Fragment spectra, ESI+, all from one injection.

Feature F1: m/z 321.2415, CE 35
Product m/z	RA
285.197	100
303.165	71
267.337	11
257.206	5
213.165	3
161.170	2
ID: Ion formula probably C20H33O3+. This scan alone may not settle the call. Some main peaks are unassigned, so the spectrum may be mixed. Observed at 33.5 min.

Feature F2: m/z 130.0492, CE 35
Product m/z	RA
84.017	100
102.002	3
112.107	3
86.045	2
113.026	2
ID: Ion formula C5H8NO3+; adduct and structure open. This scan alone may not settle the call. Some main peaks are unassigned, so the spectrum may be mixed. Observed at 33.5 min.

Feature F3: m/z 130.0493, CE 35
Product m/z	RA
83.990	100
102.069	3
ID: Ion formula C5H8NO3+; adduct and structure open. This scan alone may not settle the call. Some main peaks are unassigned, so the spectrum may be mixed. Observed at 33.6 min.

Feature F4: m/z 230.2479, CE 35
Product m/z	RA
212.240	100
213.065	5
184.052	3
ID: Ion formula probably C14H32NO+. Observed at 34.3 min.

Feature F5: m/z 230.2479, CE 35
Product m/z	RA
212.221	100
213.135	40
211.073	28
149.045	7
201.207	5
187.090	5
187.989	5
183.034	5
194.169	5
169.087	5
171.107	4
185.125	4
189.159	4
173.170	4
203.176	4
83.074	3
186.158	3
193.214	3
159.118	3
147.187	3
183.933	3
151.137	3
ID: Ion formula probably C14H32NO+. Some main peaks are unassigned, so the spectrum may be mixed. Observed at 34.3 min.

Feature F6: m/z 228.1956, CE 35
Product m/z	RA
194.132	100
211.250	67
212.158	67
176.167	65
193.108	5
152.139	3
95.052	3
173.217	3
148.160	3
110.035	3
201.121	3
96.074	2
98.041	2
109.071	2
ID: Ion formula probably C13H26NO2+. This scan alone may not settle the call. Some main peaks are unassigned, so the spectrum may be mixed. Observed at 35.5 min.

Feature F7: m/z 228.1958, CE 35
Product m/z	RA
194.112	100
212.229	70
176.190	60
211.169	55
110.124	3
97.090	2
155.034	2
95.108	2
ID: Ion formula probably C13H26NO2+. This scan alone may not settle the call. Some main peaks are unassigned, so the spectrum may be mixed. Observed at 35.5 min.

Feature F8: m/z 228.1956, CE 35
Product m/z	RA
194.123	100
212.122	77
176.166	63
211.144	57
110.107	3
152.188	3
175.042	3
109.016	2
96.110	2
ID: Ion formula probably C13H26NO2+. This scan alone may not settle the call. Some main peaks are unassigned, so the spectrum may be mixed. Observed at 35.6 min.

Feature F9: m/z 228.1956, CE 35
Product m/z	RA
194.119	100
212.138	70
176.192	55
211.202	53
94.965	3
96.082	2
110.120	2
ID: Ion formula probably C13H26NO2+. This scan alone may not settle the call. Some main peaks are unassigned, so the spectrum may be mixed. Observed at 35.6 min.

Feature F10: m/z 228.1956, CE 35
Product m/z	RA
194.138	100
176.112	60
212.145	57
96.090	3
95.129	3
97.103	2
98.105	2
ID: Ion formula probably C13H26NO2+. This scan alone may not settle the call. Some main peaks are unassigned, so the spectrum may be mixed. Observed at 35.6 min.

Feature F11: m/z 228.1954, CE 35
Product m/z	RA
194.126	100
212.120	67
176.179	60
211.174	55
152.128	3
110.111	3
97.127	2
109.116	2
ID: Ion formula C13H26NO2+; adduct and structure open. This scan alone may not settle the call. Some main peaks are unassigned, so the spectrum may be mixed. Observed at 35.7 min.

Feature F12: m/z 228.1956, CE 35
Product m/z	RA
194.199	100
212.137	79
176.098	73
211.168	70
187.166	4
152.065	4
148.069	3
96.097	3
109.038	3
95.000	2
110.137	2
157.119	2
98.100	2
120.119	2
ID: Ion formula probably C13H26NO2+. Some main peaks are unassigned, so the spectrum may be mixed. Observed at 35.7 min.

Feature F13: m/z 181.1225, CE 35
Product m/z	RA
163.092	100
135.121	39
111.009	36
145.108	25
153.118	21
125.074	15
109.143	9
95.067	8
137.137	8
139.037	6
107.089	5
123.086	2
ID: Ion formula probably C11H17O2+. This spectrum alone may not be enough to confirm it. Some main peaks are unassigned, so the spectrum may be mixed. Observed at 35.9 min.

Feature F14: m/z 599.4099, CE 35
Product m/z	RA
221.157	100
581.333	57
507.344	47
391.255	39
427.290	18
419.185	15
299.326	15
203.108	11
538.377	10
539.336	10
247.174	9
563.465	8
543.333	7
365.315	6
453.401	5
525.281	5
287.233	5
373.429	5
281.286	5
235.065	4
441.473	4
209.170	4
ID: Ion formula probably C40H55O4+. This spectrum alone may not be enough to confirm it. Some main peaks are unassigned, so the spectrum may be mixed. Observed at 36.3 min.

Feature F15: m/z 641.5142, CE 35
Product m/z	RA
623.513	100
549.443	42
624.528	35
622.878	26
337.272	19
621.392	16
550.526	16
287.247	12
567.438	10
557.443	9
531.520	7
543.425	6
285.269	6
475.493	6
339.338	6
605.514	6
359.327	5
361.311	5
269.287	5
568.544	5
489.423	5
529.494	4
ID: Ion formula probably C41H69O5+. Some main peaks are unassigned, so the spectrum may be mixed. Observed at 37.6 min.

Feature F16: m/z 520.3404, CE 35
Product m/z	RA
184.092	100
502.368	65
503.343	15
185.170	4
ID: Ion formula probably C26H51NO7P+. This scan alone may not settle the call. Some main peaks are unassigned, so the spectrum may be mixed. Observed at 39.7 min.

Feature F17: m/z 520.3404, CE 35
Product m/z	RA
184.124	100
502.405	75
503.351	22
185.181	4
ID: Ion formula probably C26H51NO7P+. This scan alone may not settle the call. Observed at 39.7 min.

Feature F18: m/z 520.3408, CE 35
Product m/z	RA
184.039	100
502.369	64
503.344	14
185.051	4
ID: Ion formula probably C26H51NO7P+. This scan alone may not settle the call. Observed at 39.7 min.

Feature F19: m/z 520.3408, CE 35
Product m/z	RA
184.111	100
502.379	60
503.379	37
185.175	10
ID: Ion formula probably C26H51NO7P+. This scan alone may not settle the call. Observed at 39.7 min.

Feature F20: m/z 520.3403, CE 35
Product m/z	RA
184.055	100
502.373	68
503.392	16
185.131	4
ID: Ion formula probably C26H51NO7P+. This scan alone may not settle the call. Some main peaks are unassigned, so the spectrum may be mixed. Observed at 39.8 min.

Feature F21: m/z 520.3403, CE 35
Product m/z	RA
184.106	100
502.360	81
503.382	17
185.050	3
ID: Ion formula probably C26H51NO7P+. This scan alone may not settle the call. Some main peaks are unassigned, so the spectrum may be mixed. Observed at 39.8 min.

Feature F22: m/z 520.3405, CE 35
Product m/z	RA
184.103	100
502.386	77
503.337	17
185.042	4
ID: Ion formula probably C26H51NO7P+. This scan alone may not settle the call. Observed at 39.8 min.

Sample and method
Listed for the study as a whole: Physcomitrium patens, blank sample
Acquired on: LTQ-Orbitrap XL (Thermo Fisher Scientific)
Run details: organism: Physcomitrium patens; treatment: 18O treatment; strain: Gransden; tissue: gametophore
Dataset: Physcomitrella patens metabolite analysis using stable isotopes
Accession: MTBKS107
